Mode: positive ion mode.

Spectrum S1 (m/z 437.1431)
strong (>30%): 107.050 [C7H7O+] 437.144 [C19H26NaO10+ precursor]
medium (5-30%): 173.118 [C9H17O3+] 155.107 [C9H15O2+] 85.029 [C4H5O2+] 167.071 [C9H11O3+] 127.040 [C6H7O3+] 137.060 [C8H9O2+] 70.066 97.029 [C5H5O2+] 393.154 [C18H26NaO8+] 149.024 [C8H5O3+] 275.139 325.120 109.102 [C8H13+] 145.049 [C6H9O4+] 86.097 181.050 [C9H9O4+] 105.071 [C8H9+] 81.034 [C5H5O+] 109.029 [C6H5O2+] 99.045 [C5H7O2+] 172.134 403.159 241.086
weak (<5%): 129.091 [C7H13O2+] 227.071 [C14H11O3+] 239.165 [C14H23O3+] 351.140 151.039 84.082 257.178 164.090 91.055 79.055 209.082
-> Ion C19H26NaO10+, likely [M+Na]+ of C19H26O10; structure open. This scan alone may not settle the call. RT = 545 s.
Structure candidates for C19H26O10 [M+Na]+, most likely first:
- CC(CCc1ccc(O)cc1)OC1OC(COC(=O)CC(=O)O)C(O)C(O)C1O (in silico) 0.08
- CC(C)c1ccc(CO)c(OC2OC(COC(=O)CC(=O)O)C(O)C(O)C2O)c1 0.04
- other 0.88

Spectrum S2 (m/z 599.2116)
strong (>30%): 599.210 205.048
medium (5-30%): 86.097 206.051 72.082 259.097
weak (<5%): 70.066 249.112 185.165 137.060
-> Small ions: 86.097 C5H12N+, 72.082 C4H10N+, 70.066 C4H8N+. RT = 545 s

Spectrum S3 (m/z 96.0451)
strong (>30%): 96.045 [C5H6NO+ precursor]
weak (<5%): 69.034 [C4H5O+] 68.050 [C4H6N+] 55.055 69.046 79.055 69.071 71.014 53.003 [C3HO+]
-> Ion formula probably C5H6NO+. RT = 546 s

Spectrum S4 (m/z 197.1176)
strong (>30%): 107.086 [C8H11+] 197.117 [C11H17O3+ precursor] 133.102 [C10H13+] 138.128
medium (5-30%): 179.107 [C11H15O2+] 83.050 [C5H7O+] 135.117 [C10H15+] 161.096 [C11H13O+] 137.060 [C8H9O2+] 139.112 [C9H15O+] 108.090 109.065 [C7H9O+] 105.071 [C8H9+] 91.055 [C7H7+] 93.071 [C7H9+] 134.105 165.055 109.102 [C8H13+] 81.071 [C6H9+] 95.086 [C7H11+]
weak (<5%): 119.086 [C9H11+] 180.112 123.064 137.097 151.112 152.107 152.071 95.050 162.101
-> [M+H]+ of C11H16O3; probably Loliolide, CC1(C)CC(O)CC2(C)OC(=O)C=C12 or a near isomer. RT = 547 s.
Structure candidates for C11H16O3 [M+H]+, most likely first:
- Loliolide, CC1(C)CC(O)CC2(C)OC(=O)C=C12 0.20
- other 0.80

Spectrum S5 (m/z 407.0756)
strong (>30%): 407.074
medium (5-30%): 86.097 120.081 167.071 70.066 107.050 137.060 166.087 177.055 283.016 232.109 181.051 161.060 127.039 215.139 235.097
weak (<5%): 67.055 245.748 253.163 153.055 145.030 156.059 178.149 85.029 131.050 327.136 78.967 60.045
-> Small ions: 153.055 C8H9O3+, 127.039 C6H7O3+, 120.081 C8H10N+, 107.050 C7H7O+, 86.097 C5H12N+, 85.029 C4H5O2+, 70.066 C4H8N+, 67.055 C5H7+, 60.045 C2H6NO+. RT = 547 s

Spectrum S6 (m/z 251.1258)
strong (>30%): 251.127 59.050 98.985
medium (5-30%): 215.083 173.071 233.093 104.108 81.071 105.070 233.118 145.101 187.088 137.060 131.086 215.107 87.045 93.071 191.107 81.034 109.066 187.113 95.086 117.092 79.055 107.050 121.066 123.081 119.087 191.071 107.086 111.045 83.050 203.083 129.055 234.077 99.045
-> Small ions: 129.055 C6H9O3+, 123.081 C8H11O+, 117.092 C6H13O2+, 111.045 C6H7O2+, 109.066 C7H9O+, 107.086 C8H11+, 104.108 C5H14NO+, 99.045 C5H7O2+, 95.086 C7H11+, 93.071 C7H9+, 87.045 C4H7O2+, 83.050 C5H7O+, 81.071 C6H9+, 81.034 C5H5O+, 79.055 C6H7+. RT = 547 s

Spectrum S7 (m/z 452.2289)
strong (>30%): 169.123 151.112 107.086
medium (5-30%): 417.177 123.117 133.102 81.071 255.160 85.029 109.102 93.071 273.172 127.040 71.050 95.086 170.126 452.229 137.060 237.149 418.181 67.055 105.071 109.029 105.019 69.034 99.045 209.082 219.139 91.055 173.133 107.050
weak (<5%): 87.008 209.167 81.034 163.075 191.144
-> Formula candidates: C23H34NO8+, score 0.80. If right, neutral C23H30O8, [M+NH4]+. Under C23H34NO8+: fragments: 273.172 C14H25O5+, 255.160 C14H23O4+, 237.149 C14H21O3+, 219.139 C14H19O2+, 209.082 C11H13O4+, 173.133 C13H17+, 169.123 C10H17O2+, 151.112 C10H15O+, 137.060 C8H9O2+, 133.102 C10H13+, 127.040 C6H7O3+, 123.117 C9H15+, 109.102 C8H13+, 109.029 C6H5O2+, 107.086 C8H11+, 107.050 C7H7O+, 105.071 C8H9+, 105.019 C3H5O4+, 99.045 C5H7O2+, 95.086 C7H11+, 93.071 C7H9+, 91.055 C7H7+, 85.029 C4H5O2+, 81.071 C6H9+, 71.050 C4H7O+, 69.034 C4H5O+, 67.055 C5H7+. RT = 547 s

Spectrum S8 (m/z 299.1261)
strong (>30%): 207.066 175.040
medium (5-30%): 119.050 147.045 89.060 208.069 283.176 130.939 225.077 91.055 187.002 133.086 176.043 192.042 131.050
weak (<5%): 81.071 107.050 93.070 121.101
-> Small ions: 133.086 C6H13O3+, 91.055 C7H7+, 89.060 C4H9O2+. Formula candidates: C16H20NaO4+, score 0.12. RT = 548 s

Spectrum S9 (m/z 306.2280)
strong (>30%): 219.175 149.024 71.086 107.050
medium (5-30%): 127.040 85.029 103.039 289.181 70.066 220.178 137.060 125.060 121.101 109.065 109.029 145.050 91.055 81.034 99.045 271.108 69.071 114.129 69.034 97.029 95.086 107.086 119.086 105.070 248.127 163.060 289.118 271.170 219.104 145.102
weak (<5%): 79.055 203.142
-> Ion formula probably C15H32NO5+. This spectrum alone may not be enough to confirm it. RT = 548 s

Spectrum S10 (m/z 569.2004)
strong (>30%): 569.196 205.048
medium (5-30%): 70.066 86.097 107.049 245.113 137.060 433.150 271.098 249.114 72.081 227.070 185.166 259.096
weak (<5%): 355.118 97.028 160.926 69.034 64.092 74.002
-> Small ions: 107.049 C7H7O+, 86.097 C5H12N+, 72.081 C4H10N+, 70.066 C4H8N+. RT = 548 s

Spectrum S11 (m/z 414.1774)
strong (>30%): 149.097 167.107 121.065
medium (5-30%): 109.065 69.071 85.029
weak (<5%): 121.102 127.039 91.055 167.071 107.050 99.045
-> Formula candidates: C19H28NO9+, score 0.54. If right, neutral C19H24O9, [M+NH4]+. Under C19H28NO9+: peaks explained: 167.107 C10H15O2+, 167.071 C9H11O3+, 149.097 C10H13O+, 127.039 C6H7O3+, 121.102 C9H13+, 121.065 C8H9O+, 109.065 C7H9O+, 91.055 C7H7+, 85.029 C4H5O2+, 69.071 C5H9+. RT = 548 s

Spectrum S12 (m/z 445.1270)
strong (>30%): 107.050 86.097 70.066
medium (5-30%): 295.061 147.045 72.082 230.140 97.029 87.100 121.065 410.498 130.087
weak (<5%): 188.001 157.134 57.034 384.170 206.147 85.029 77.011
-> Small ions: 130.087 C6H12NO2+, 107.050 C7H7O+, 97.029 C5H5O2+, 86.097 C5H12N+, 72.082 C4H10N+. RT = 548 s

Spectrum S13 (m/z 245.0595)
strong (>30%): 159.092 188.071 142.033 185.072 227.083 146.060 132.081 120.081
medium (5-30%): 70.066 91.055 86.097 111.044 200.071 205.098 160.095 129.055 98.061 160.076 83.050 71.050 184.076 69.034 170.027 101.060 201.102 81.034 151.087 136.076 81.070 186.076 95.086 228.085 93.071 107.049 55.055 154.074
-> Precursor loses C2H5NO2 to 170.027. Small ions: 151.087 C8H11N2O+, 136.076 C8H10NO+, 129.055 C6H9O3+, 120.081 C8H10N+, 111.044 C6H7O2+, 107.049 C7H7O+, 101.060 C5H9O2+, 98.061 C5H8NO+, 95.086 C7H11+, 93.071 C7H9+, 91.055 C7H7+, 86.097 C5H12N+, 83.050 C5H7O+, 81.070 C6H9+, 81.034 C5H5O+, 71.050 C4H7O+, 70.066 C4H8N+, 69.034 C4H5O+, 55.055 C4H7+. RT = 549 s

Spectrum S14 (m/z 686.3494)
strong (>30%): 686.350 [C31H49N7NaO9+ precursor]
medium (5-30%): 410.202 523.287 [C22H40N6NaO7+] 311.133 477.281 212.065 265.128 [C10H18N4NaO3+] 364.197 194.054 [C6H9N3NaO3+] 524.288
weak (<5%): 411.205 177.027 392.190 293.121 478.284 292.140 166.059 [C5H9N3NaO2+] 391.208 312.137 237.086 [C9H14N2NaO4+] 336.154 352.223 306.216 165.028 [C5H6N2NaO3+] 239.138 [C10H20N2NaO3+] 505.278 409.218 290.149 403.235
-> Ion C31H49N7NaO9+, likely [M+Na]+ of C31H49N7O9; structure open. RT = 550 s

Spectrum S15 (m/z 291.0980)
strong (>30%): 245.093 [C13H13N2O3+] 130.066 [C9H8N+] 159.092 [C10H11N2+] 188.071 [C11H10NO2+] 227.082 [C13H11N2O2+] 185.071 [C11H9N2O+] 177.055 [C10H9O3+] 167.071 [C9H11O3+]
medium (5-30%): 170.061 [C11H8NO+] 107.050 [C7H7O+] 273.089 [C14H13N2O4+] 145.029 [C9H5O2+] 132.081 [C9H10N+] 184.076 [C12H10NO+] 146.060 [C9H8NO+] 246.096 291.097 [C14H15N2O5+ precursor] 201.103 [C12H13N2O+] 59.050 [C3H7O+] 109.029 [C6H5O2+] 131.070 233.081 200.071 228.085 181.050 [C9H9O4+] 160.095 189.075 142.066 [C10H8N+] 137.060 [C8H9O2+] 149.060 [C9H9O2+] 183.092 [C12H11N2+] 118.065 [C8H8N+] 171.064 187.087 [C11H11N2O+] 98.985
weak (<5%): 160.076
-> [M+H]+ of C14H14N2O5; best candidate, uncertain: Malonyltryptophan, O=C(O)CC(=O)NC(Cc1c[nH]c2ccccc12)C(=O)O. RT = 550 s.
Structure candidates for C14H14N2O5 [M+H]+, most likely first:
- Malonyltryptophan, O=C(O)CC(=O)NC(Cc1c[nH]c2ccccc12)C(=O)O 0.56
- other 0.44

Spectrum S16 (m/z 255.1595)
strong (>30%): 95.086 [C7H11+] 108.081 237.149 [C14H21O3+] 103.055 [C8H7+] 107.050 [C7H7O+] 93.071 [C7H9+] 131.050 [C9H7O+] 67.055 [C5H7+] 79.055 [C6H7+] 219.138 [C14H19O2+] 81.071 [C6H9+] 87.045 [C4H7O2+] 71.050 [C4H7O+] 121.102 [C9H13+] 255.158 [C14H23O4+ precursor] 99.045 [C5H7O2+] 69.071 [C5H9+] 107.086 [C8H11+] 119.086 [C9H11+] 85.029 [C4H5O2+] 173.133 [C13H17+]
medium (5-30%): 105.071 [C8H9+] 191.143 [C13H19O+] 91.055 [C7H7+] 97.065 [C6H9O+] 131.086 [C10H11+] 159.117 [C12H15+] 125.097 [C8H13O+] 109.102 [C8H13+] 94.030 238.153 115.040 [C5H7O3+] 125.060 [C7H9O2+] 201.128 [C14H17O+] 117.071 [C9H9+] 83.050 [C5H7O+]
-> Ion C14H23O4+, likely [M+H]+ of C14H22O4; structure open. RT = 550 s

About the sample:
Organism or sample type: Cyrtopodium glutiniferum
Instrument: Q Exactive Plus
Preparation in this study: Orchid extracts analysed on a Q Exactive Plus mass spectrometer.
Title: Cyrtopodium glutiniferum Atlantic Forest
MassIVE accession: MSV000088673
